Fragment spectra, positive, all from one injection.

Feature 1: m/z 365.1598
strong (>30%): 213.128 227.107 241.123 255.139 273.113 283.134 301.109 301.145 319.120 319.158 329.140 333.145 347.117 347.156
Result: Mass differences fit CH2O2 + H2O to 301.145. No confident formula. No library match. Retention time: 4.2 min.

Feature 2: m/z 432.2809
strong (>30%): 89.060 [C4H9O2+] 133.086 [C6H13O3+]
medium (5-30%): 87.044 [C4H7O2+] 177.112 [C8H17O4+] 333.134 351.107 351.144 361.128 379.139 397.154 415.254 [C18H39O10+ (NH3 lost)]
weak (<5%): 221.139 397.111 414.163
Result: [M+NH4]+ of C18H38O10; best candidate, uncertain: Nonaethylene glycol, OCCOCCOCCOCCOCCOCCOCCOCCOCCO. Class: Organooxygen compounds. Estimated probability 0.69. Retention time: 4.1 min.
Possible structures for C18H38O10 [M+NH4]+ (probability): Nonaethylene glycol, OCCOCCOCCOCCOCCOCCOCCOCCOCCO 0.69; none of these 0.31

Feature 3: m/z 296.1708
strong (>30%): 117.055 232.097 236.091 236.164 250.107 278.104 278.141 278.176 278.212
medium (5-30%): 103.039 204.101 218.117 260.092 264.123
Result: The ion is C12H26NO7+. This scan alone may not settle the call. Retention time: 4.0 min.

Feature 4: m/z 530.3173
strong (>30%): 89.060 [C4H9O2+] 248.150 [C11H22NO5+] 292.176 [C13H26NO6+] 336.203 [C15H30NO7+]
medium (5-30%): 87.044 [C4H7O2+] 95.049 [C6H7O+] 103.039 [C4H7O3+] 111.044 [C6H7O2+] 114.092 [C6H12NO+] 116.071 [C5H10NO2+] 133.086 [C6H13O3+] 204.123 [C9H18NO4+] 264.181 [C12H26NO5+] 380.230
Result: Best ion formula, uncertain: C23H48NO12+. Estimated probability 0.64. Retention time: 4.2 min.

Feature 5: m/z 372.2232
strong (>30%): 117.055 [C5H9O3+]
medium (5-30%): 89.060 [C4H9O2+ (piece *CCOCCO)] 133.086 [C6H13O3+ (piece *CCOCCOCCO)] 161.081 [C7H13O4+] 177.112 [C8H17O4+ (piece *CCOCCOCCOCCO)] 355.197 [C15H31O9+ (NH3 lost)]
weak (<5%): 87.044
Result: Likely COC(=O)COCCOCCOCCOCCOCCOCCO (C15H30O9, [M+NH4]+). Class: Carboxylic acids and derivatives. Estimated probability 0.73. Retention time: 4.1 min.
Possible structures for C15H30O9 [M+NH4]+ (probability): COC(=O)COCCOCCOCCOCCOCCOCCO 0.73; O=C(O)CCOCCOCCOCCOCCOCCOCCO 0.05; none of these 0.22

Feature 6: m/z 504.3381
strong (>30%): 89.060 [C4H9O2+] 133.086 [C6H13O3+]
medium (5-30%): 87.044 [C4H7O2+] 177.112 [C8H17O4+] 459.281 [C20H43O11+ (C2H7N lost)] 504.339 [C22H50NO11+ (precursor)]
weak (<5%): 131.070 175.097 221.139 [C10H21O5+] 283.176 415.255
Result: [M+NH4]+ of C22H46O11; best candidate, uncertain: CCOCCOCCOCCOCCOCCOCCOCCOCCOCCOCCO. Class: Organooxygen compounds. Estimated probability 0.64. Retention time: 4.1 min.
Possible structures for C22H46O11 [M+NH4]+ (probability): CCOCCOCCOCCOCCOCCOCCOCCOCCOCCOCCO 0.64; OCCOCCOCCOCCOCCCCOCCOCCOCCOCCOCCO 0.03; none of these 0.33

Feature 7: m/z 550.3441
strong (>30%): 89.060 [C4H9O2+] 133.086 [C6H13O3+]
medium (5-30%): 87.044 [C4H7O2+] 101.060 [C5H9O2+] 145.086 [C7H13O3+] 177.112 [C8H17O4+] 189.112 [C9H17O4+] 239.149 [C10H23O6+] 533.318 [C23H49O13+ (NH3 lost)]
weak (<5%): 99.044 107.071 131.071 195.123 [C8H19O5+] 283.176
Result: Tentatively OCCOCCOCCOCC(COCCOCCO)(COCCOCCO)COCCOCCO or a related isomer (C23H48O13, [M+NH4]+). Estimated probability 0.52. Retention time: 4.0 min.

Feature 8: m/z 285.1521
strong (>30%): 285.152 [C15H25O3S+ (precursor)]
medium (5-30%): 91.054 [C7H7+] 119.086 [C9H11+] 225.131 [C13H21OS+ (C2H4O2 lost)]
weak (<5%): 93.070 [C7H9+] 97.065 [C6H9O+] 117.070 [C9H9+] 131.086 [C10H11+] 133.101 [C10H13+] 149.096 [C10H13O+] 152.066 [C9H12S+•] 159.117 [C12H15+] 177.128 [C12H17O+] 195.138 [C12H19O2+ (C3H6OS lost)]
Result: Best ion formula, uncertain: C15H25O3S+. Estimated probability 0.85. Retention time: 4.1 min.

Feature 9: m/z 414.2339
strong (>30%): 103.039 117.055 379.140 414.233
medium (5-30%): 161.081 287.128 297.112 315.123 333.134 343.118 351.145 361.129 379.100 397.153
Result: Tentatively COC(=O)CCOCCOCCOCCOCCOCCOCC(=O)OC or a related isomer (C17H32O10, [M+NH4]+). Retention time: 4.2 min.

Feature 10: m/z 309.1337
strong (>30%): 124.076 157.102 [C12H13+] 161.096 [C11H13O+] 175.112 [C12H15O+] 189.091 [C12H13O2+] 203.106 [C13H15O2+] 217.122 [C14H17O2+ (C2H4O4 lost)] 245.116 263.132 273.115 291.131 292.118
medium (5-30%): 145.101 [C11H13+] 173.097 [C12H13O+]
Result: Ion C16H21O6+, likely [M+H]+ of C16H20O6; structure open. Estimated probability 0.88. Retention time: 4.1 min.
Possible structures for C16H20O6 [M+H]+ (probability): Cornexistin, CC=C1CC2=C(C(=O)OC2=O)C(CCC)C(O)C(=O)CC1O 0.39; none of these 0.61

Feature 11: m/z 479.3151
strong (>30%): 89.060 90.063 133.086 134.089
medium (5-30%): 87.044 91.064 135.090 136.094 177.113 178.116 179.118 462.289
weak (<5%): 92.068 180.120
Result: Mass differences fit NH3 to 462.289. Small ions: 133.086 C6H13O3+, 89.060 C4H9O2+, 87.044 C4H7O2+. No confident formula. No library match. Retention time: 4.1 min.

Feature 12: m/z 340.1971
strong (>30%): 87.044 [C4H7O2+] 89.060 [C4H9O2+] 103.039 [C4H7O3+] 133.086 [C6H13O3+]
medium (5-30%): 103.076 [C5H11O2+] 131.070 [C6H11O3+] 147.065 [C6H11O4+] 175.097 [C8H15O4+] 191.092 [C8H15O5+] 207.123 [C9H19O5+] 235.118 [C10H19O6+] 322.130 323.173 340.197 [C14H30NO8+ (precursor)]
Result: [M+NH4]+ of C14H26O8; best candidate, uncertain: 1,4,7,10,13,16,19-heptaoxacyclohenicosan-2-one, O=C1COCCOCCOCCOCCOCCOCCO1. Estimated probability 0.63. Retention time: 4.1 min.
Possible structures for C14H26O8 [M+NH4]+ (probability): 1,4,7,10,13,16,19-heptaoxacyclohenicosan-2-one, O=C1COCCOCCOCCOCCOCCOCCO1 0.63; none of these 0.37

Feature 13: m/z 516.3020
strong (>30%): 87.044 [C4H7O2+] 89.060 [C4H9O2+] 99.044 [C5H7O2+] 111.044 [C6H7O2+] 133.086 [C6H13O3+] 499.276 [C22H43O12+ (NH3 lost)]
medium (5-30%): 83.049 [C5H7O+] 125.060 [C7H9O2+] 129.055 [C6H9O3+] 155.071 [C8H11O3+] 173.081 [C8H13O4+] 177.113 [C8H17O4+] 195.124 [C8H19O5+] 261.133 [C12H21O6+]
Result: Best ion formula, uncertain: C22H46NO12+. Estimated probability 0.69. Retention time: 4.1 min.
Possible structures for C22H42O12 [M+NH4]+ (probability): OCCOCCOCCOCCOC1COC2C(OCCOCCOCCOCCO)COC12 0.28; O=C(CCCCC(=O)OCCOCCOCCOCCO)OCCOCCOCCOCCO 0.06; OCCOCCOCCOCCOCCOC1COC2C(OCCOCCOCCO)COC12 (in silico) 0.03; none of these 0.63

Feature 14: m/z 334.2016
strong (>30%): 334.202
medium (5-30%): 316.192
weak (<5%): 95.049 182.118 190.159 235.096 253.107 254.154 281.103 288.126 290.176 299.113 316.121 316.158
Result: Ion C19H28NO4+, likely [M+H]+ of C19H27NO4; structure open. Retention time: 4.1 min.

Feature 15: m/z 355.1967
strong (>30%): 89.060 [C4H9O2+] 117.055 [C5H9O3+]
medium (5-30%): 133.086 [C6H13O3+] 161.081 [C7H13O4+]
weak (<5%): 87.044 177.112
Result: [M+H]+ of C15H30O9; best candidate, uncertain: COC(=O)COCCOCCOCCOCCOCCOCCO. Class: Carboxylic acids and derivatives. Estimated probability 0.62. Retention time: 4.1 min.
Possible structures for C15H30O9 [M+H]+ (probability): COC(=O)COCCOCCOCCOCCOCCOCCO 0.62; none of these 0.38

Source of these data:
Source given for the study: environmental samples
Mass spectrometer: Q Exactive
Preparation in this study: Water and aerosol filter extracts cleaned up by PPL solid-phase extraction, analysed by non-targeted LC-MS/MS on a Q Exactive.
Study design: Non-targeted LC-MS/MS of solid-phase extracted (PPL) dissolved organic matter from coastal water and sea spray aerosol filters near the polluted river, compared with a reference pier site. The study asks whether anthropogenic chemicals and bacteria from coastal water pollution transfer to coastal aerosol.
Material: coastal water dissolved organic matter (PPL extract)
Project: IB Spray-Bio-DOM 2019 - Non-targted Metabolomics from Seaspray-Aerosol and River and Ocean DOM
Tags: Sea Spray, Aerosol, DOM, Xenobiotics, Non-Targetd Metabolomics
